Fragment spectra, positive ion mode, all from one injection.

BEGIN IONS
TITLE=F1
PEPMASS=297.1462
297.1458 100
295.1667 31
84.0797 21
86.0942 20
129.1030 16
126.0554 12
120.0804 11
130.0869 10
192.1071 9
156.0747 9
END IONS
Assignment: Ion formula C14H21N2O5+; adduct and structure open. This scan alone may not settle the call. Elutes at 1.8 min.

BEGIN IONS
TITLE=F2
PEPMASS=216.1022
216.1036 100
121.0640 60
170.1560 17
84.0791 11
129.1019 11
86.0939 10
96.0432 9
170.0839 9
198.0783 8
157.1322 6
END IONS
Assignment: Ion C13H14NO2+, likely [M+H]+ of C13H13NO2; structure open. Elutes at 1.8 min.

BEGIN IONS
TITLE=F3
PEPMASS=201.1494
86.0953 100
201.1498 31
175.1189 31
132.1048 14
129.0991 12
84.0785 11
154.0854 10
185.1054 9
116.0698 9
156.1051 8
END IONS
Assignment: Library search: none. Formula: undetermined. Elutes at 1.8 min.

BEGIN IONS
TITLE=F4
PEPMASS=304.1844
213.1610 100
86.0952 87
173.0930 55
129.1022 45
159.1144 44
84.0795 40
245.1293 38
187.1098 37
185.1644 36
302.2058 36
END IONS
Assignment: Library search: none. Formula: undetermined. Small ions: 86.0952 C5H12N+, 84.0795 C5H10N+. Often a marker: 86.0952 (leucine or isoleucine immonium), 84.0795 (lysine or pipecolate immonium); isomers are possible. Elutes at 1.8 min.

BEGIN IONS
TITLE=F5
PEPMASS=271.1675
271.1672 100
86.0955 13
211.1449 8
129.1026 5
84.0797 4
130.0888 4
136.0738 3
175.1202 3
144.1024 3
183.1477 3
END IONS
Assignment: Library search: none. Formula: undetermined. Losses from the precursor: C2H4O2 to 211.1449. Small ions: 86.0955 C5H12N+, 84.0797 C5H10N+. Often a marker: 86.0955 (leucine or isoleucine immonium), 84.0797 (lysine or pipecolate immonium); isomers are possible. Elutes at 1.9 min.

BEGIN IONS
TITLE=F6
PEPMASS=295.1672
295.1661 100 C15H23N2O4+ (precursor)
86.0954 97 C5H12N+
120.0807 66 C8H10N+
136.0623 66
166.0859 43 C9H12NO2+
182.1302 29
84.0794 20
277.1195 18
129.1019 18 C6H13N2O+
231.1125 17 C13H15N2O2+
END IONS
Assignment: [M+H]+ of C15H22N2O4; probably H-Leu-Tyr-OH, CC(C)CC(N)C(=O)NC(Cc1ccc(O)cc1)C(=O)O or a near isomer. Likely class: Carboxylic acids and derivatives. Estimated probability 0.77. Elutes at 1.9 min.
Chance of each structure for C15H22N2O4 [M+H]+: H-Leu-Tyr-OH, CC(C)CC(N)C(=O)NC(Cc1ccc(O)cc1)C(=O)O (0.20) | Ile-Tyr, CCC(C)C(N)C(=O)NC(Cc1ccc(O)cc1)C(=O)O (0.10) | something else (0.70)

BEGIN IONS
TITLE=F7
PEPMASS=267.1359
267.1335 100 C13H19N2O4+ (precursor)
86.0958 69 C5H12N+
166.0863 47 C9H12NO2+
129.1019 35 C6H13N2O+
120.0815 34 C8H10N+
143.1192 27 C7H15N2O+
175.1196 27
84.0779 26
209.1333 21
84.0441 20 C4H6NO+
END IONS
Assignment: Ion C13H19N2O4+, likely [M+H]+ of C13H18N2O4; structure open. This scan alone may not settle the call. Estimated probability 0.70. Elutes at 1.9 min.
Chance of each structure for C13H18N2O4 [M+H]+: H-Thr-Phe-OH, CC(O)C(N)C(=O)NC(Cc1ccccc1)C(=O)O (0.20) | something else (0.80)

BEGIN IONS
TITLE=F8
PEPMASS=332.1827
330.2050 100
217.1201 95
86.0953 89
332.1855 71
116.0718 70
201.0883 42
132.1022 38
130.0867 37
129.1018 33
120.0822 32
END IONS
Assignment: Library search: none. Formula: undetermined. Losses from the precursor: C8H13NO5 to 129.1018. Small ions: 116.0718 C5H10NO2+, 86.0953 C5H12N+. Often a marker: 86.0953 (leucine or isoleucine immonium); isomers are possible. Elutes at 1.9 min.

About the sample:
Organism or sample type: Mus musculus
Mass spectrometer: maXis
Preparation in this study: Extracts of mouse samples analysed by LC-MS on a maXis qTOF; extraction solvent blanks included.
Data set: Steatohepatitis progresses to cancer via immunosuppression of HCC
